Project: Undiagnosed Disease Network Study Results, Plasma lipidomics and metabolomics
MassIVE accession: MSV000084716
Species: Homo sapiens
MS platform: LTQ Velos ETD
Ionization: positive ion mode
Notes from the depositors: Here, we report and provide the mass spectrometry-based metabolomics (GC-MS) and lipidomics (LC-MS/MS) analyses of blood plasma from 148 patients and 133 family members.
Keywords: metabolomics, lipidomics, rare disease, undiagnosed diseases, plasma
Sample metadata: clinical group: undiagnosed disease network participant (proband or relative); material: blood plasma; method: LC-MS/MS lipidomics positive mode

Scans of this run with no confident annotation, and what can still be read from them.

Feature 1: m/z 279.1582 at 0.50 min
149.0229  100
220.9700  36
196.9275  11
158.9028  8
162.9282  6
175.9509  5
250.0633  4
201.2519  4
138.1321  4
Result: C16H23O4+; most likely C16H22O4 as [M+H]+. No structure assigned. Class: Benzene and substituted derivatives.
Candidates for C16H22O4 [M+H]+, with the chance of each: Dibutyl phthalate, CCCCOC(=O)c1ccccc1C(=O)OCCCC, p=0.30; Diisobutyl phthalate, CC(C)COC(=O)c1ccccc1C(=O)OCC(C)C, p=0.11; MEHP, CCCCC(CC)COC(=O)c1ccccc1C(=O)O, p=0.08; Octyl hydrogen phthalate, CCCCCCCCOC(=O)c1ccccc1C(=O)O, p=0.05; other, p=0.46
Peak assignments: m/z 149.0229 C8H5O3+

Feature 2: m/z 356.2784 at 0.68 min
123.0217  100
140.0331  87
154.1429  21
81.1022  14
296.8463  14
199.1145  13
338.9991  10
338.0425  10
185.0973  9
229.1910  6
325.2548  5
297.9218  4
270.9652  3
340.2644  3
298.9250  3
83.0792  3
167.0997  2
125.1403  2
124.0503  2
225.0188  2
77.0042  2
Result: Best ion formula, uncertain: C20H38NO4+. This scan alone may not settle the call.

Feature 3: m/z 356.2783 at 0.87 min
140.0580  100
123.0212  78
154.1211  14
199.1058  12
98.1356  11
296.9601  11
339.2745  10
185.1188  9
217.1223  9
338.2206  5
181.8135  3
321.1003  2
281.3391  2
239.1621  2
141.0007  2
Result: Best ion formula, uncertain: C20H38NO4+. This scan alone may not settle the call. Much of the strong signal is not assigned to this ion.

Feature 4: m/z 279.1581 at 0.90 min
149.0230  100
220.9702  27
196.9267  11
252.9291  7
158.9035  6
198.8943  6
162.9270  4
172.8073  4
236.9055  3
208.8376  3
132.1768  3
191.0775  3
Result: C16H23O4+; most likely C16H22O4 as [M+H]+. No structure assigned. Class: Benzene and substituted derivatives. This scan alone may not settle the call.
Candidates for C16H22O4 [M+H]+, with the chance of each: Dibutyl phthalate, CCCCOC(=O)c1ccccc1C(=O)OCCCC, p=0.30; Diisobutyl phthalate, CC(C)COC(=O)c1ccccc1C(=O)OCC(C)C, p=0.10; MEHP, CCCCC(CC)COC(=O)c1ccccc1C(=O)O, p=0.07; Octyl hydrogen phthalate, CCCCCCCCOC(=O)c1ccccc1C(=O)O, p=0.05; other, p=0.48
Peak assignments: m/z 149.0230 C8H5O3+

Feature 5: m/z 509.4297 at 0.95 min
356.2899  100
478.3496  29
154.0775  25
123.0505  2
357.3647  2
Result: Tentative formulas, best first: C30H57N2O4+ (59% of fragment height).

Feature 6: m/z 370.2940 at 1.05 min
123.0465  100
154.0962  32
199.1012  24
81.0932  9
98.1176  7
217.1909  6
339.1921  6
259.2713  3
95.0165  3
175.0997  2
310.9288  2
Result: Best ion formula, uncertain: C21H40NO4+. This scan alone may not settle the call. Much of the strong signal is not assigned to this ion.

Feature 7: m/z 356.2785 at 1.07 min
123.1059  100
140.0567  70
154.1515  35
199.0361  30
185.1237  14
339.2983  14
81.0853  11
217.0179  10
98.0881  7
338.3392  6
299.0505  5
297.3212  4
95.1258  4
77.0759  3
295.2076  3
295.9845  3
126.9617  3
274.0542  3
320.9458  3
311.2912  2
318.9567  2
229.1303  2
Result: Best ion formula, uncertain: C20H38NO4+. This scan alone may not settle the call. Much of the strong signal is not assigned to this ion.

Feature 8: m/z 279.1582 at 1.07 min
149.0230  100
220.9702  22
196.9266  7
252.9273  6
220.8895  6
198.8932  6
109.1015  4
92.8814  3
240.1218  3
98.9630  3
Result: C16H23O4+; most likely C16H22O4 as [M+H]+. No structure assigned. Class: Benzene and substituted derivatives.
Candidates for C16H22O4 [M+H]+, with the chance of each: Dibutyl phthalate, CCCCOC(=O)c1ccccc1C(=O)OCCCC, p=0.30; Diisobutyl phthalate, CC(C)COC(=O)c1ccccc1C(=O)OCC(C)C, p=0.11; MEHP, CCCCC(CC)COC(=O)c1ccccc1C(=O)O, p=0.08; Octyl hydrogen phthalate, CCCCCCCCOC(=O)c1ccccc1C(=O)O, p=0.05; other, p=0.46
Peak assignments: m/z 149.0230 C8H5O3+; m/z 109.1015 C8H13+
